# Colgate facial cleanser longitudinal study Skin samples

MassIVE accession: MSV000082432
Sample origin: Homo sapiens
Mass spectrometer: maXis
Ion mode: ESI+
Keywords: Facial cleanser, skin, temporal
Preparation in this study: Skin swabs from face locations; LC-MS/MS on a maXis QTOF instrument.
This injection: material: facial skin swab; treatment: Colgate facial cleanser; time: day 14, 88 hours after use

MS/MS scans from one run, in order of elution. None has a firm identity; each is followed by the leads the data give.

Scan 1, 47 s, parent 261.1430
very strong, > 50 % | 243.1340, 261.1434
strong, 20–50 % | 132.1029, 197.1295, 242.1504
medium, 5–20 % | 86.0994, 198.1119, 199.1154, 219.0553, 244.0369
[M+H]+ of C11H20N2O5; a weak lead is gamma-Glutamylleucine, CC(C)CC(NC(=O)CCC(N)C(=O)O)C(=O)O or something close to it. Class: Carboxylic acids and derivatives. A better scan would help confirm this. Estimated probability 0.67.
Peak formulas, by exact mass: 132.1029 C6H14NO2+; 197.1295 C10H17N2O2+ (loss of CH2O2 + H2O); 198.1119 C10H16NO3+ (loss of CH5NO2); 243.1340 C11H19N2O4+ (loss of H2O); 261.1434 precursor
Candidates for C11H20N2O5 [M+H]+, with the chance of each: gamma-Glutamylleucine, CC(C)CC(NC(=O)CCC(N)C(=O)O)C(=O)O: 0.35; 2-[[(4S)-4-amino-4-carboxybutanoyl]amino]hexanoic acid, CCCCC(NC(=O)CCC(N)C(=O)O)C(=O)O: 0.05; gamma-Glu-Ile, CCC(C)C(NC(=O)CCC(N)C(=O)O)C(=O)O: 0.04; Glu-Leu, CC(C)CC(NC(=O)C(N)CCC(=O)O)C(=O)O: 0.03; something else: 0.53

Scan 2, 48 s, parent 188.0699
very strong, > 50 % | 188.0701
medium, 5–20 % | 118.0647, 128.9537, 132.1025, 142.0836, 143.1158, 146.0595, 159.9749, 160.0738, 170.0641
Ion formula C11H10NO2+; adduct and structure open.

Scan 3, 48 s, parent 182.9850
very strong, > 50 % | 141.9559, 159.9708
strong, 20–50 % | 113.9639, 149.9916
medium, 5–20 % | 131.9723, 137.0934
Reads as inorganic or metal-containing ion. Estimated probability 0.80.

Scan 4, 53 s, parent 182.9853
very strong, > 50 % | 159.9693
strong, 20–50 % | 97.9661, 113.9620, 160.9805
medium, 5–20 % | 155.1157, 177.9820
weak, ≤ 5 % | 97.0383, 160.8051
Reads as inorganic or metal-containing ion. Estimated probability 0.80.

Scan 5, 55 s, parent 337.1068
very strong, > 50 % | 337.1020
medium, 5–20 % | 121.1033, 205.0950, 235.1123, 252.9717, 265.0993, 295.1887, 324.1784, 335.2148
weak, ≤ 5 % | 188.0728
Ion formula probably C18H18NaO5+. Another ion of the same compound would help confirm this.

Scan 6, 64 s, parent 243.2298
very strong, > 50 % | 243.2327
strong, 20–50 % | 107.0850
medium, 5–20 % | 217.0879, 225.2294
Ion formula probably C15H31O2+. A better scan would help confirm this. Estimated probability 0.76.
Peak formulas, by exact mass: 107.0850 C8H11+; 243.2327 precursor

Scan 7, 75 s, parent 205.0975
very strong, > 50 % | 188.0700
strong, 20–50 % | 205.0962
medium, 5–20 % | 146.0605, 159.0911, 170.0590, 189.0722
[M+H]+ of C11H12N2O2, probably Tryptophan, NC(Cc1c[nH]c2ccccc12)C(=O)O. Class: Indoles and derivatives. Estimated probability 0.82.
Peak formulas, by exact mass: 146.0605 C9H8NO+ (loss of C2H5NO); 159.0911 C10H11N2+ tryptophan immonium; 170.0590 C11H8NO+ (loss of H2O + NH3); 188.0700 C11H10NO2+ (loss of NH3); 205.0962 precursor
Candidates for C11H12N2O2 [M+H]+, with the chance of each: Tryptophan, NC(Cc1c[nH]c2ccccc12)C(=O)O: 0.82; something else: 0.18

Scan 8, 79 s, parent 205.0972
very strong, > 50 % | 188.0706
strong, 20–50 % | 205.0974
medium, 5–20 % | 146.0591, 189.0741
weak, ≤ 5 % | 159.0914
[M+H]+ of C11H12N2O2, probably Tryptophan, NC(Cc1c[nH]c2ccccc12)C(=O)O. Class: Indoles and derivatives. Estimated probability 0.78.
Peak formulas, by exact mass: 146.0591 C9H8NO+ (loss of C2H5NO); 188.0706 C11H10NO2+ (loss of NH3); 205.0974 precursor
Candidates for C11H12N2O2 [M+H]+, with the chance of each: Tryptophan, NC(Cc1c[nH]c2ccccc12)C(=O)O: 0.78; something else: 0.22

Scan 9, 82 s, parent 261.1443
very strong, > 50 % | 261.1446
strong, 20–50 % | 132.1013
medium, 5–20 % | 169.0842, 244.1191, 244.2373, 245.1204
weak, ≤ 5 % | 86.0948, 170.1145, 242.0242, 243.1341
[M+H]+ of C11H20N2O5; a weak lead is gamma-Glutamylleucine, CC(C)CC(NC(=O)CCC(N)C(=O)O)C(=O)O or something close to it. Class: Carboxylic acids and derivatives. A better scan would help confirm this. Estimated probability 0.64.
Peak formulas, by exact mass: 132.1013 C6H14NO2+; 243.1341 C11H19N2O4+ (loss of H2O); 244.1191 C11H18NO5+ (loss of NH3); 261.1446 precursor
Candidates for C11H20N2O5 [M+H]+, with the chance of each: gamma-Glutamylleucine, CC(C)CC(NC(=O)CCC(N)C(=O)O)C(=O)O: 0.29; 2-[[(4S)-4-amino-4-carboxybutanoyl]amino]hexanoic acid, CCCCC(NC(=O)CCC(N)C(=O)O)C(=O)O: 0.12; gamma-Glu-Ile, CCC(C)C(NC(=O)CCC(N)C(=O)O)C(=O)O: 0.10; 6-[[(4S)-4-amino-4-carboxybutanoyl]amino]hexanoic acid, NC(CCC(=O)NCCCCCC(=O)O)C(=O)O: 0.03; something else: 0.46

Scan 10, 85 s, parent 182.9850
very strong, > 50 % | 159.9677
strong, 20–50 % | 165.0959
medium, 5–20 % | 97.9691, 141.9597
Reads as inorganic or metal-containing ion. A better scan would help confirm this. Estimated probability 0.72.

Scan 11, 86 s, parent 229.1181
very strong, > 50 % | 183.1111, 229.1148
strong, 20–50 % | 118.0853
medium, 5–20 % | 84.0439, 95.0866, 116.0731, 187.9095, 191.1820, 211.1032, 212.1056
Low-mass fragments fit 118.0853 C5H12NO2+, 95.0866 C7H11+.

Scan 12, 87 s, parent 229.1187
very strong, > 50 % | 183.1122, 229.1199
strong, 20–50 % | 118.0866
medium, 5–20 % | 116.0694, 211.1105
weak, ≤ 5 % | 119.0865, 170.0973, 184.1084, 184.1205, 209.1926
[M+H]+ of C10H16N2O4; a weak lead is Pyroglutamylvaline, CC(C)C(NC(=O)C1CCC(=O)N1)C(=O)O or something close to it. Class: Carboxylic acids and derivatives. Estimated probability 0.51.
Peak formulas, by exact mass: 116.0694 C5H10NO2+; 118.0866 C5H12NO2+; 183.1122 C9H15N2O2+ (loss of CH2O2); 229.1199 precursor
Candidates for C10H16N2O4 [M+H]+, with the chance of each: Pyroglutamylvaline, CC(C)C(NC(=O)C1CCC(=O)N1)C(=O)O: 0.31; 3-(3,6-dioxo-5-propan-2-ylpiperazin-2-yl)propanoic acid, CC(C)C1NC(=O)C(CCC(=O)O)NC1=O: 0.11; something else: 0.58

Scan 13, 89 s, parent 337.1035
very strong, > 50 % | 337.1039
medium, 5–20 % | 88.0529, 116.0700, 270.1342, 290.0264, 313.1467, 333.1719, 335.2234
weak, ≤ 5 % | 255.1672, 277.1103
Ion formula probably C18H18NaO5+. Another ion of the same compound would help confirm this.

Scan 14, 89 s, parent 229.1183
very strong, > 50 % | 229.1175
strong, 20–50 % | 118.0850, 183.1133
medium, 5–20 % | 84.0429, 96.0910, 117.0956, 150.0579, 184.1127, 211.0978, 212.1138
Ion formula C10H17N2O4+; adduct and structure open. A better scan would help confirm this.

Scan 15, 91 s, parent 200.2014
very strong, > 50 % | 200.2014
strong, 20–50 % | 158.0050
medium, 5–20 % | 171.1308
Ion formula probably C12H26NO+. A better scan would help confirm this.

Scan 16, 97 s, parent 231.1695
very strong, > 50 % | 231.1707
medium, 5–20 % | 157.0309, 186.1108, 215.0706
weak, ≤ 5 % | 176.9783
Ion formula probably C11H23N2O3+. A better scan would help confirm this.

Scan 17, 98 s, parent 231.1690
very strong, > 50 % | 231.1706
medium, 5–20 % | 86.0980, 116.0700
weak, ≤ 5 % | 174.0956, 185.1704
Ion formula probably C11H23N2O3+. A better scan would help confirm this.

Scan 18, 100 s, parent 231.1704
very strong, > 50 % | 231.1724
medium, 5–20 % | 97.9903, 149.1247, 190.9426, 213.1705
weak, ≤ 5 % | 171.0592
Ion formula probably C11H23N2O3+. A better scan would help confirm this.

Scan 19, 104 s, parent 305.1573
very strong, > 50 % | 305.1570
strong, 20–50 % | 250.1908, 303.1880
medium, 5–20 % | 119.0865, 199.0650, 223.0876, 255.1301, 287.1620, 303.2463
Ion formula probably C12H26NaO7+. Another ion of the same compound would help confirm this. Much of the strong signal is not assigned to this ion.

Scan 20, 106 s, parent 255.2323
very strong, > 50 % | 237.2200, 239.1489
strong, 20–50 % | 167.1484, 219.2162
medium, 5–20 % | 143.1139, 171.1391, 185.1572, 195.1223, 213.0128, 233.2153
Ion formula probably C16H31O2+. Much of the strong signal is not assigned to this ion.

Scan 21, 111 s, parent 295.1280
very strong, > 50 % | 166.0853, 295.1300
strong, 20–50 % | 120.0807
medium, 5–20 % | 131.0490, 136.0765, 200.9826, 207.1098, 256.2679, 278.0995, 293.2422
Tentatively Glutamylphenylalanine, NC(CCC(=O)NC(Cc1ccccc1)C(=O)O)C(=O)O (C14H18N2O5, [M+H]+). Class: Carboxylic acids and derivatives. Estimated probability 0.58.
Peak formulas, by exact mass: 120.0807 C8H10N+; 131.0490 C9H7O+; 136.0765 C8H10NO+; 166.0853 C9H12NO2+; 295.1300 precursor
Candidates for C14H18N2O5 [M+H]+, with the chance of each: Glutamylphenylalanine, NC(CCC(=O)NC(Cc1ccccc1)C(=O)O)C(=O)O: 0.58; something else: 0.42

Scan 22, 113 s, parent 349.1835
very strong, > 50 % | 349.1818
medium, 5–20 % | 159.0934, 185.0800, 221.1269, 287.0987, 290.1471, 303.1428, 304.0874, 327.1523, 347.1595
Ion formula probably C18H23F2N4O+. A better scan would help confirm this.

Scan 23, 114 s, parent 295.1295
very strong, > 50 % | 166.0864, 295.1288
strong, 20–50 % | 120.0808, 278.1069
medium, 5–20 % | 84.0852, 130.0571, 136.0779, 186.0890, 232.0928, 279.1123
[M+H]+ of C14H18N2O5, probably Glutamylphenylalanine, NC(CCC(=O)NC(Cc1ccccc1)C(=O)O)C(=O)O. Class: Carboxylic acids and derivatives. Estimated probability 0.71.
Peak formulas, by exact mass: 120.0808 C8H10N+ phenylalanine immonium; 166.0864 C9H12NO2+ from *NC(Cc1ccccc1)C(=O)O; 295.1288 precursor
Candidates for C14H18N2O5 [M+H]+, with the chance of each: Glutamylphenylalanine, NC(CCC(=O)NC(Cc1ccccc1)C(=O)O)C(=O)O: 0.71; something else: 0.29

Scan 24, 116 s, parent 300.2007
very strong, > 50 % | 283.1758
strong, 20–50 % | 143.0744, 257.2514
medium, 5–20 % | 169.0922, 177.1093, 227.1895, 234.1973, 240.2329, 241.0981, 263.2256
Ion formula C12H30NO7+; adduct and structure open. A better scan would help confirm this.

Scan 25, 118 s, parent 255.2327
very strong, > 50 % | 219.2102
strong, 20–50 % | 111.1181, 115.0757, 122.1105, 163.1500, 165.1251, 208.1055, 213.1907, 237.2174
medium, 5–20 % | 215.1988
Ion formula probably C16H31O2+. Much of the strong signal is not assigned to this ion.

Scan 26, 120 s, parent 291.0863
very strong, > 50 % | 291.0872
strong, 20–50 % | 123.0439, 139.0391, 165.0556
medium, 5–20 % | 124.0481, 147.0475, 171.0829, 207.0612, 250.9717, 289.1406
[M+H]+ of C15H14O6; a weak lead is epicatechin, Oc1cc(O)c2c(c1)OC(c1ccc(O)c(O)c1)C(O)C2 or something close to it. Estimated probability 0.56.
Peak formulas, by exact mass: 123.0439 C7H7O2+; 139.0391 C7H7O3+; 165.0556 C9H9O3+; 291.0872 precursor
Candidates for C15H14O6 [M+H]+, with the chance of each: epicatechin, Oc1cc(O)c2c(c1)OC(c1ccc(O)c(O)c1)C(O)C2: 0.26; 2-(2,3-dihydroxyphenyl)-3,4-dihydro-2H-chromene-3,5,7-triol, Oc1cc(O)c2c(c1)OC(c1cccc(O)c1O)C(O)C2: 0.08; something else: 0.66

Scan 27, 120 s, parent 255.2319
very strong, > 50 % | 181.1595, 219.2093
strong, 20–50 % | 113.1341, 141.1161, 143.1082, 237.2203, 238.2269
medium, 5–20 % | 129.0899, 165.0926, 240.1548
A weak lead: FA 16:1, C16H30O2, [M+H]+. Estimated probability 0.59.
Peak formulas, by exact mass: 129.0899 C7H13O2+; 181.1595 C12H21O+ (loss of C4H10O); 219.2093 C16H27+ (loss of 2 H2O); 237.2203 C16H29O+ (loss of H2O)

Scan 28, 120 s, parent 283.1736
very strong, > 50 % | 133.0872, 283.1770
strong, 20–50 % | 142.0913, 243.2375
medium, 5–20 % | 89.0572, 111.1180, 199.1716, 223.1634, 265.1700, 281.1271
Ion formula C12H27O7+; adduct and structure open. A better scan would help confirm this.

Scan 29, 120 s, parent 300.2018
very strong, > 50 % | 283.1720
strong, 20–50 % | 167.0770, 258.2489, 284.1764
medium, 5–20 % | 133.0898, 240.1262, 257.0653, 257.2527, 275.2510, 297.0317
Ion formula C12H30NO7+; adduct and structure open. A better scan would help confirm this. Much of the strong signal is not assigned to this ion.

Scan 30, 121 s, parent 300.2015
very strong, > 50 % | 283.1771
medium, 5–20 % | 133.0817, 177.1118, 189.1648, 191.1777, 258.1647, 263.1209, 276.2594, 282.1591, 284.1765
Ion formula probably C12H30NO7+. Another ion of the same compound would help confirm this. Estimated probability 0.52.
Peak formulas, by exact mass: 283.1771 C12H27O7+ (loss of NH3)

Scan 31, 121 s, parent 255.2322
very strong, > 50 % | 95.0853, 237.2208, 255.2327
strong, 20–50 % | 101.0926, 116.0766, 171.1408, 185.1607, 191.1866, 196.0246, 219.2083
Likely formula C16H30O2 ([M+H]+, ion C16H31O2+). Much of the strong signal is not assigned to this ion.

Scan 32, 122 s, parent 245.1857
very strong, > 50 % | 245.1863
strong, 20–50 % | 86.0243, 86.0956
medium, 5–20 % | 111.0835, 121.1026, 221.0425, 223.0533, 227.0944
[M+H]+ of C12H24N2O3; probably Leucylleucine, CC(C)CC(N)C(=O)NC(CC(C)C)C(=O)O or a near isomer. Class: Carboxylic acids and derivatives. A better scan would help confirm this. Estimated probability 0.70.
Peak formulas, by exact mass: 86.0243 C3H4NO2+; 86.0956 C5H12N+; 121.1026 C9H13+; 245.1863 precursor
Candidates for C12H24N2O3 [M+H]+, with the chance of each: Leucylleucine, CC(C)CC(N)C(=O)NC(CC(C)C)C(=O)O: 0.47; H-Leu-Ile-OH, CCC(C)C(NC(=O)C(N)CC(C)C)C(=O)O: 0.04; H-Ile-Leu-OH, CCC(C)C(N)C(=O)NC(CC(C)C)C(=O)O: 0.04; Isoleucylisoleucine, CCC(C)C(N)C(=O)NC(C(=O)O)C(C)CC: 0.03; something else: 0.42

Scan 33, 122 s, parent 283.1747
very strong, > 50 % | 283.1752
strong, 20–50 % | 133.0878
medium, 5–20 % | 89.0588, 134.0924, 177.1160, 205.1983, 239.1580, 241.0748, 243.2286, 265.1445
Likely formula C12H26O7 ([M+H]+, ion C12H27O7+).

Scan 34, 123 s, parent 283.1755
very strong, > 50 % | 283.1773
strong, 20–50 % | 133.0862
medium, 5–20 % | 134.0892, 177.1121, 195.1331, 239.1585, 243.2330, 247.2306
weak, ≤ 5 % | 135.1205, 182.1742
Ion formula C12H27O7+; adduct and structure open. A better scan would help confirm this.
